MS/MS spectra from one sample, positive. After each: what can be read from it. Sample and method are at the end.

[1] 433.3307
(147.1155,269) (C11H15+),(159.1162,222) (C12H15+),(161.1330,236),(173.1319,216) (C13H17+),(255.2102,869) (C19H27+),
(256.2126,194),(273.2213,888),(415.3185,672) (C27H43O3+),(416.3256,258) (C27H44O3+•),(433.3293,999) (C27H45O4+ precursor)
Assignment: Likely formula C27H44O4 ([M+H]+, ion C27H45O4+). Confidence 0.96. Observed at 4.7 min.

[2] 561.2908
(95.0850,92) (C7H11+),(117.0680,58) (C9H9+),(119.0858,59),(131.0846,77) (C10H11+),(145.1002,99) (C11H13+),
(159.1164,58) (C12H15+),(173.1333,48),(201.1628,999) (C15H21+),(202.1658,146),(261.1844,107) (C17H25O2+)
Assignment: Tentative composition C27H45O12+. Another ion of the same compound would help confirm this. Confidence 0.52. Observed at 3.8 min.

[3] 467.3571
(85.1008,142) (C6H13+),(89.0590,983) (C4H9O2+),(133.0850,999) (C6H13O3+),(134.0869,64),(141.1629,188) (C10H21+),
(177.1096,380),(195.1243,58),(221.1392,82),(283.1738,64) (C12H27O7+),(327.1997,407) (C14H31O8+)
Assignment: Likely formula C24H50O8 ([M+H]+, ion C24H51O8+). Confidence 0.97. Observed at 4.0 min.
Structure candidates for C24H50O8 [M+H]+, most likely first: CCCCCCCCCCOCCOCCOCCOCCOCCOCCOCCO 0.16; none of these 0.84

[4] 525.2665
(89.0581,28) (C4H9O2+),(119.0851,35) (C9H11+),(147.1160,60) (C11H15+),(203.1822,40),(345.2014,50) (C19H30NaO4+),
(405.2223,61),(465.2449,189),(466.2466,36),(523.2845,141),(525.2655,999) (C25H42NaO10+ precursor)
Assignment: Tentative composition C25H42NaO10+. This scan alone may not settle the call. Confidence 0.68. Observed at 4.0 min.

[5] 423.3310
(85.0998,209) (C6H13+),(89.0593,999) (C4H9O2+),(99.1168,77) (C7H15+),(133.0851,779) (C6H13O3+),(141.1611,88),
(177.1119,325) (C8H17O4+),(195.1211,58) (C8H19O5+),(239.1486,110) (C10H23O6+),(283.1752,515),(284.1776,99)
Assignment: Tentatively CCCCCCCCCCOCCOCCOCCOCCOCCOCCO or a related isomer (C22H46O7, [M+H]+). Class: Organooxygen compounds. Confidence 0.62. Observed at 4.0 min.
Structure candidates for C22H46O7 [M+H]+, most likely first: CCCCCCCCCCOCCOCCOCCOCCOCCOCCO 0.62; CCCCCC(CCC)COCCOCCOCCOCCOCCOCCO 0.05; none of these 0.33

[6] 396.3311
(89.0581,842) (C4H9O2+),(133.0849,850) (C6H13O3+),(151.0975,147) (C9H13NO+•),(177.1101,202) (C8H17O4+),(185.1879,238) (C12H25O+),
(195.1172,162),(229.2181,135),(239.1479,573) (C10H23O6+),(379.3047,999) (C20H43O6+),(380.3143,246)
Assignment: Tentatively 2-[2-[2-[2-(2-decoxyethoxy)ethoxy]ethoxy]ethoxy]ethanol, CCCCCCCCCCOCCOCCOCCOCCOCCO or a related isomer (C20H42O6, [M+NH4]+). Class: Organooxygen compounds. Confidence 0.50. Observed at 4.1 min.
Structure candidates for C20H42O6 [M+NH4]+, most likely first: 2-[2-[2-[2-(2-decoxyethoxy)ethoxy]ethoxy]ethoxy]ethanol, CCCCCCCCCCOCCOCCOCCOCCOCCO 0.35; CC(C)CCCCCCCOCCOCCOCCOCCOCCO 0.11; CCCCCCC(C)CCOCCOCCOCCOCCOCCO 0.05; CCCCC(C)CCCCOCCOCCOCCOCCOCCO 0.05; CCCCCCCC(C)COCCOCCOCCOCCOCCO 0.05; none of these 0.39

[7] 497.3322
(80.0538,74),(85.1013,79) (C6H13+),(87.0432,63) (C4H7O2+),(89.0588,317) (C4H9O2+),(102.0661,56),
(133.0846,295) (C6H13O3+),(177.1096,106) (C8H17O4+),(227.1993,999) (C14H27O2+),(228.2021,112),(494.7935,56)
Assignment: Tentative composition C23H50N2O7P+. Another ion of the same compound would help confirm this. Confidence 0.60. Observed at 4.3 min.

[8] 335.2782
(85.1002,174) (C6H13+),(89.0592,726),(107.0676,65),(133.0848,495),(134.0864,40),
(141.1610,35),(151.0970,65),(177.1110,64),(195.1216,999) (C8H19O5+),(196.1241,66)
Assignment: Tentatively 2-[2-[2-(2-decoxyethoxy)ethoxy]ethoxy]ethanol, CCCCCCCCCCOCCOCCOCCOCCO or a related isomer (C18H38O5, [M+H]+). Class: Organooxygen compounds. Confidence 0.56. Observed at 4.1 min.
Structure candidates for C18H38O5 [M+H]+, most likely first: 2-[2-[2-(2-decoxyethoxy)ethoxy]ethoxy]ethanol, CCCCCCCCCCOCCOCCOCCOCCO 0.56; 2-[2-[2-[2-(3-methylnonoxy)ethoxy]ethoxy]ethoxy]ethanol, CCCCCCC(C)CCOCCOCCOCCOCCO 0.06; 2-[2-[2-[2-(2-methylnonoxy)ethoxy]ethoxy]ethoxy]ethanol, CCCCCCCC(C)COCCOCCOCCOCCO 0.03; none of these 0.35

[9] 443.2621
(91.0519,79),(95.0834,105),(105.0699,120) (C8H9+),(107.0850,78) (C8H11+),(119.0846,145) (C9H11+),
(133.0989,93),(147.1163,199) (C11H15+),(203.1776,999) (C15H23+),(204.1813,251),(441.2818,119)
Assignment: Tentative composition C23H39O8+. Confidence 0.56. Observed at 4.2 min.
Structure candidates for C23H38O8 [M+H]+, most likely first: Cochliobolin E, CC(=O)OCC1C2C(COC3OC(CO)C(O)C(O)C3O)=C(C)C1(C)CCC2C(C)C 0.12; none of these 0.88

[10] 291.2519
(85.0987,155),(89.0587,999),(90.0633,46),(97.1000,40),(99.1145,49),
(133.0838,152),(151.0941,373),(185.1882,41) (C12H25O+),(228.1190,48),(229.2147,61) (C14H29O2+)
Assignment: Likely formula C16H34O4 ([M+H]+, ion C16H35O4+). Class: Organooxygen compounds. This scan alone may not settle the call. Confidence 0.91. Observed at 4.2 min.
Structure candidates for C16H34O4 [M+H]+, most likely first: 2-[2-(2-decoxyethoxy)ethoxy]ethanol, CCCCCCCCCCOCCOCCOCCO 0.34; 2-[2-[2-(3-methylnonoxy)ethoxy]ethoxy]ethanol, CCCCCCC(C)CCOCCOCCOCCO 0.05; 2-[2-[2-(6-methylnonoxy)ethoxy]ethoxy]ethanol, CCCC(C)CCCCCOCCOCCOCCO 0.03; 2-[2-[2-(2-methylnonoxy)ethoxy]ethoxy]ethanol, CCCCCCCC(C)COCCOCCOCCO 0.03; none of these 0.55

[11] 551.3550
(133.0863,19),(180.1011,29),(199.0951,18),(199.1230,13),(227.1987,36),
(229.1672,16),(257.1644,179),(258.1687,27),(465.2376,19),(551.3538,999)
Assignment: Tentative composition C31H51O8+. This scan alone may not settle the call. Observed at 4.7 min.

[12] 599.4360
(89.0584,624) (C4H9O2+),(119.0823,207),(133.0850,999) (C6H13O3+),(141.1607,235),(177.1096,359) (C8H17O4+),
(221.1390,124),(459.2736,170) (C20H43O11+),(596.3518,202),(597.3163,156),(597.3607,434)
Assignment: Likely formula C30H62O11 ([M+H]+, ion C30H63O11+). Confidence 0.75. Observed at 4.0 min.
Structure candidates for C30H62O11 [M+H]+, most likely first: CCCCCCCCCCOCCOCCOCCOCCOCCOCCOCCOCCOCCOCCO 0.21; none of these 0.79

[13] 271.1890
(81.0690,261) (C6H9+),(93.0675,44),(95.0848,999) (C7H11+),(96.0894,52),(109.1011,486) (C8H13+),
(110.1017,54),(151.1478,878) (C11H19+),(152.1474,49),(169.1544,47),(211.1689,92) (C13H23O2+)
Assignment: Likely formula C15H26O4 ([M+H]+, ion C15H27O4+). Confidence 0.87. Observed at 4.1 min.

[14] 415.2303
(81.0689,51) (C6H9+),(119.0839,141) (C9H11+),(131.0856,49),(133.0994,59) (C10H13+),(145.0980,51),
(175.1473,177) (C13H19+),(199.1681,184) (C12H23O2+),(293.2071,65) (C18H29O3+),(413.2591,60),(415.2300,999) (C21H35O8+ precursor)
Assignment: Tentative composition C21H35O8+. This scan alone may not settle the call. Confidence 0.68. Observed at 3.8 min.

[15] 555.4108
(85.1003,184) (C6H13+),(89.0586,999) (C4H9O2+),(99.1165,70) (C7H15+),(131.0710,65),(133.0842,962) (C6H13O3+),
(141.1627,181) (C10H21+),(177.1111,329) (C8H17O4+),(221.1368,74) (C10H21O5+),(415.2519,175) (C18H39O10+),(553.3303,171)
Assignment: Likely formula C28H58O10 ([M+H]+, ion C28H59O10+). Confidence 0.97. Observed at 4.0 min.
Structure candidates for C28H58O10 [M+H]+, most likely first: CCCCCCCCCCOCCOCCOCCOCCOCCOCCOCCOCCOCCO 0.21; CC(C)CCCCCCCOCCOCCOCCOCCOCCOCCOCCOCCOCCO 0.04; CCCCCCCCC(C)OCCOCCOCCOCCOCCOCCOCCOCCOCCO (in silico) 0.03; none of these 0.72

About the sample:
Organism or sample type: Homo sapiens
Instrument: maXis
Preparation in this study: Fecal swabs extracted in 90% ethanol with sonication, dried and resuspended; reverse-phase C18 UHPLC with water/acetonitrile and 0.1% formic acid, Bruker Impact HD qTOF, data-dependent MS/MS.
Material: feces (swab extract)
Extract: 90% ethanol
Project: AMG 500 09202016
MassIVE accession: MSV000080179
